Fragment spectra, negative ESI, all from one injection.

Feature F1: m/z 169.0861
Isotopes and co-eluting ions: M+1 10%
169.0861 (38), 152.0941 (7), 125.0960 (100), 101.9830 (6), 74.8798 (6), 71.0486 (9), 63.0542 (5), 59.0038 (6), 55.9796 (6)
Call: Neutral losses: CO2 to 125.0960. No confident formula. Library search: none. RT 2290 s. Energy setting: 21.5.

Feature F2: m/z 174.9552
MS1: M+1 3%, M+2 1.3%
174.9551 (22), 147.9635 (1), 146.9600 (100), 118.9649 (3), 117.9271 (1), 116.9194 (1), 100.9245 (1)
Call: Reads as calcium adduct ion (CaC3H3O6-). RT 2399 s. Energy setting: 21.5.

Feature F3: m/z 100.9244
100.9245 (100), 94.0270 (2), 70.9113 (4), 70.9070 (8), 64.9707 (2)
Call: Likely inorganic or metal-containing ion. The spectrum may be mixed. RT 1532 s. Energy setting: 21.5.

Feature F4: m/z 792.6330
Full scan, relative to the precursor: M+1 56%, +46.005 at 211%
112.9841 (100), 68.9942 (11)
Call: Tentative composition C45H87NNaO8-. Another ion of the same compound would help confirm this. Much of the strong signal is not assigned to this ion. RT 1333 s. Energy setting: 21.5.

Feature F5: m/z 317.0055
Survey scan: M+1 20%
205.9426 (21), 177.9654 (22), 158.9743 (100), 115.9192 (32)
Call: Likely inorganic or metal-containing ion. RT 1333 s. Energy setting: 21.5.

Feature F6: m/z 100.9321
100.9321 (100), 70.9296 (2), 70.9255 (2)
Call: Likely inorganic or metal-containing ion. A better scan would help confirm this. RT 1275 s. Energy setting: 21.5.

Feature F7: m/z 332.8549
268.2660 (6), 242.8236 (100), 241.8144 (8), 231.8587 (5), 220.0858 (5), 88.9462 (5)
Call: Likely inorganic or metal-containing ion. RT 1577 s. Energy setting: 21.5.

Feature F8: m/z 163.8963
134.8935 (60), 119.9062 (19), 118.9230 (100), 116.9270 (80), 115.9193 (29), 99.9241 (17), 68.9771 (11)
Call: Likely inorganic or metal-containing ion. RT 2449 s. Energy setting: 21.5.

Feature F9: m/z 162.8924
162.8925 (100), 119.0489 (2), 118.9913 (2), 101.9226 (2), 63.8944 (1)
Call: Likely inorganic or metal-containing ion. A better scan would help confirm this. RT 2301 s. Energy setting: 21.5.

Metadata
Species: Solanum lycopersicum
Instrument: Thermo Q Exactive Plus Orbitrap
Study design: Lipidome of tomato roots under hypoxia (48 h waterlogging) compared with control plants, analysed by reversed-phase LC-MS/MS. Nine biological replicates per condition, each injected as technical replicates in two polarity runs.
Run details: extract: isopropanol/chloroform/methanol lipid extraction; treatment: control (no waterlogging); material: roots; strain: Moneymaker; method: C30 reversed phase, negative mode
Study: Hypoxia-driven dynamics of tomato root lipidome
